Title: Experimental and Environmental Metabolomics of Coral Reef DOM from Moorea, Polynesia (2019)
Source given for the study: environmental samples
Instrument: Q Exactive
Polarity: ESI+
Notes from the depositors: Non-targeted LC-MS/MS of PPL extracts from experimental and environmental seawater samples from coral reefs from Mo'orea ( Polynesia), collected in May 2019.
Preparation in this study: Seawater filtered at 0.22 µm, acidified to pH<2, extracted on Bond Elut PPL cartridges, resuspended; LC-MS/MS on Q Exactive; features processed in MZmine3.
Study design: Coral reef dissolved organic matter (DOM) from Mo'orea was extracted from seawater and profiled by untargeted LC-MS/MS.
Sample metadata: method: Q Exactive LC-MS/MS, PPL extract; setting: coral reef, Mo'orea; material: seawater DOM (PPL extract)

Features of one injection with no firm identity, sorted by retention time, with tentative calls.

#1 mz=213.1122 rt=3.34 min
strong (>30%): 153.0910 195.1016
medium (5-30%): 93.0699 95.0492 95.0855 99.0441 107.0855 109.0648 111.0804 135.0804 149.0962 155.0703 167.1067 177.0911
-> The ion is C11H17O4+. A better scan would help confirm this. (p = 0.98).
Peak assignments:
93.0699: C7H9+
95.0492: C6H7O+
95.0855: C7H11+
99.0441: C5H7O2+
107.0855: C8H11+
109.0648: C7H9O+
111.0804: C7H11O+
155.0703: C8H11O3+ (loss of C3H6O)
177.0911: C11H13O2+ (loss of 2 H2O)
195.1016: C11H15O3+ (loss of H2O)

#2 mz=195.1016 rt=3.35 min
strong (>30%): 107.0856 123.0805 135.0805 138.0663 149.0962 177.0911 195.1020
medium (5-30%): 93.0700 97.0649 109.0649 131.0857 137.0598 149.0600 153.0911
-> C11H15O3+; most likely C11H14O3 as [M+H]+. No structure assigned. (p = 0.89).
Peak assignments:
93.0700: C7H9+
97.0649: C6H9O+ (loss of C5H6O2)
107.0856: C8H11+ (loss of C3H4O3)
109.0649: C7H9O+ (loss of C4H6O2)
131.0857: C10H11+ (loss of CH2O2 + H2O)
137.0598: C8H9O2+ (loss of C3H6O)
149.0600: C9H9O2+ (loss of C2H6O)
177.0911: C11H13O2+ (loss of H2O)
195.1020: precursor

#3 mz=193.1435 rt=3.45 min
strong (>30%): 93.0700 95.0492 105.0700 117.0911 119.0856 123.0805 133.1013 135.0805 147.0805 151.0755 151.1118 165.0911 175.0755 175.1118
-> C9H21O4+; most likely C9H20O4 as [M+H]+. No structure assigned. Some main peaks are unassigned, so the spectrum may be mixed.

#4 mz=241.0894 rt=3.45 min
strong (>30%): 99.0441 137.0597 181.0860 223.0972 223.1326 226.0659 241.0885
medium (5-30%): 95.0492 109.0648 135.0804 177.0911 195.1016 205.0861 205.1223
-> Tentative formulas, best first: C12H17O3S+ (84% of fragment height). Assuming C12H17O3S+: fragments: 205.0861 C12H13O3+, 195.1016 C11H15O3+, 181.0860 C10H13O3+, 177.0911 C11H13O2+, 137.0597 C8H9O2+, 109.0648 C7H9O+, 99.0441 C5H7O2+, 95.0492 C6H7O+.

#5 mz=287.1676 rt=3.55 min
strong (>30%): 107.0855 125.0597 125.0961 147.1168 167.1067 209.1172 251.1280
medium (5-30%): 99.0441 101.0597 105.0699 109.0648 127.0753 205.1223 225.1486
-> Tentative formulas, best first: C15H27O3S+ (90% of fragment height). Assuming C15H27O3S+: fragment formulas: 225.1486 C13H21O3+, 209.1172 C12H17O3+, 205.1223 C13H17O2+, 147.1168 C11H15+, 109.0648 C7H9O+, 107.0855 C8H11+, 105.0699 C8H9+, 101.0597 C5H9O2+, 99.0441 C5H7O2+.

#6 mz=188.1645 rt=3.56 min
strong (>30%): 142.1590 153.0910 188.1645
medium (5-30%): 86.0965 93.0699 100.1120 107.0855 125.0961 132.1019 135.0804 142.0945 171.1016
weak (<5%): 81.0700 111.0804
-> C10H22NO2+; most likely C10H21NO2 as [M+H]+. No structure assigned. Likely class: Carboxylic acids and derivatives. (p = 0.99).
Peak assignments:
81.0700: C6H9+
86.0965: C5H12N+
93.0699: C7H9+ (loss of C3H13NO2)
100.1120: C6H14N+ (loss of C4H8O2)
107.0855: C8H11+ (loss of C2H11NO2)
111.0804: C7H11O+ (loss of C3H11NO)
132.1019: C6H14NO2+ (loss of C4H8)
142.1590: C9H20N+ (loss of CH2O2)
188.1645: precursor
Structure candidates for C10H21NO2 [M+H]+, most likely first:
2-(dibutylamino)acetic acid, CCCCN(CCCC)CC(=O)O 0.26
something else 0.74

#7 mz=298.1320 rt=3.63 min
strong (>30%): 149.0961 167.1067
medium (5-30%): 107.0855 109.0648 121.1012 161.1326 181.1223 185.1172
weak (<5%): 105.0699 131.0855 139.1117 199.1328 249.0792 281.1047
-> Tentative formulas, best first: C11H24NO6S+ (88% of fragment height); C14H21ClN3O2+ (87% of fragment height). Top candidate: [M+H]+ of C11H23NO6S. Assuming C11H24NO6S+: main product ions: 185.1172 C10H17O3+, 109.0648 C7H9O+, 107.0855 C8H11+, 105.0699 C8H9+.

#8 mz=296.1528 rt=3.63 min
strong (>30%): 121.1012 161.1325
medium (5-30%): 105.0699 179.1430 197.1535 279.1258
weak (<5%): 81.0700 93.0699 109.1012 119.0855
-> Best ion formula, uncertain: C12H26NO5S+. (p = 0.55).
Peak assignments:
81.0700: C6H9+
105.0699: C8H9+
119.0855: C9H11+
161.1325: C12H17+
197.1535: C12H21O2+ (loss of H5NO3S)
279.1258: C12H23O5S+ (loss of NH3)
